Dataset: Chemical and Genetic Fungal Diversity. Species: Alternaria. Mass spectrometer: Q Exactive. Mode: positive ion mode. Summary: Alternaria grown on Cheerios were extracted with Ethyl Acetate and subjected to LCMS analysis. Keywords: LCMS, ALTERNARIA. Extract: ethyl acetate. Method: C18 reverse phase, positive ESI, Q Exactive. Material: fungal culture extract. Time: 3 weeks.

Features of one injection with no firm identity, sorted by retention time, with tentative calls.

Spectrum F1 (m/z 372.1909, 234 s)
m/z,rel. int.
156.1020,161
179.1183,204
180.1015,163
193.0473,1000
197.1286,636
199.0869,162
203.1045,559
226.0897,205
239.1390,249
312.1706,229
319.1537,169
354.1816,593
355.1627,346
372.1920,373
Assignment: Precursor loses H2O to 354.1816, C2H4O2 to 312.1706. Small ions: 156.1020 C8H14NO2+. No formula scored well. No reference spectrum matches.

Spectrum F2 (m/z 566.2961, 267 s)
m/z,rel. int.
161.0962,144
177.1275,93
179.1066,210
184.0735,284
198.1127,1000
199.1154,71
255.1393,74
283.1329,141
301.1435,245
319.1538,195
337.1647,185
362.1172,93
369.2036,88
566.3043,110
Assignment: No formula scored well. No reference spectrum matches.

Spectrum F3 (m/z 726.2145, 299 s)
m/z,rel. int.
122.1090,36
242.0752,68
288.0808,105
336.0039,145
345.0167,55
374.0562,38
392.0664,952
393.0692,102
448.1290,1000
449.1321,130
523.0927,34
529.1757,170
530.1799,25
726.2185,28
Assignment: Ranked ion formulas (unconfirmed): C34H36N3O15+ (97% of fragment height). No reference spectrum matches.

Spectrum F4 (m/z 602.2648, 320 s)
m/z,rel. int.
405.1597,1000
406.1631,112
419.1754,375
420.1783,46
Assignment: No formula scored well. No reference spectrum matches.

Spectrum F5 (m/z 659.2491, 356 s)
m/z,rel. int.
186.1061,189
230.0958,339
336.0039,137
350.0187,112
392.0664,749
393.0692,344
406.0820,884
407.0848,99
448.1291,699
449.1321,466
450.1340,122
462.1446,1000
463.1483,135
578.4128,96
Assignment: No formula scored well. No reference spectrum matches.

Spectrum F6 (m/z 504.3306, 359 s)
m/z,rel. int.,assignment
95.0856,25,
107.0855,21,
206.0789,1000,C9H13NNaO3+
207.0823,53,
312.2040,24,
321.2401,581,C18H34NaO3+ loss of C9H13NO3
322.2434,62,
407.0855,72,
408.2610,28,
426.2711,48,
463.1472,82,
486.1182,108,
487.1219,25,
504.3305,364,precursor
Assignment: Best ion formula, uncertain: C27H47NNaO6+. This ion alone may not settle the call. (p = 0.56)

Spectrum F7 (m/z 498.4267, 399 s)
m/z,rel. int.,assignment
59.0494,66,C3H7O+
81.0699,40,
84.0808,1000,C5H10N+
86.0964,96,C5H12N+
129.1023,82,C6H13N2O+
147.1128,36,
184.1697,708,C11H22NO+
198.1125,39,
236.1493,166,
298.2740,44,C18H36NO2+
322.3104,102,C21H40NO+ loss of C7H16N2O3
372.2225,64,
385.3424,159,C22H45N2O3+ loss of C6H11NO
452.4210,77,C27H54N3O2+ loss of CH2O2
Assignment: Best ion formula, uncertain: C28H56N3O4+. (p = 0.58)

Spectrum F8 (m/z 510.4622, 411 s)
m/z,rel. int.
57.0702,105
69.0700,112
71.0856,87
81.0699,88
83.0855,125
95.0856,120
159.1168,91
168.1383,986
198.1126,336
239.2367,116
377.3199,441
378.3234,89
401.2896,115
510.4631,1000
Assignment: Small ions: 168.1383 C10H18NO+, 159.1168 C12H15+, 95.0856 C7H11+, 83.0855 C6H11+, 81.0699 C6H9+, 71.0856 C5H11+, 69.0700 C5H9+, 57.0702 C4H9+. No formula scored well. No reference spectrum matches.
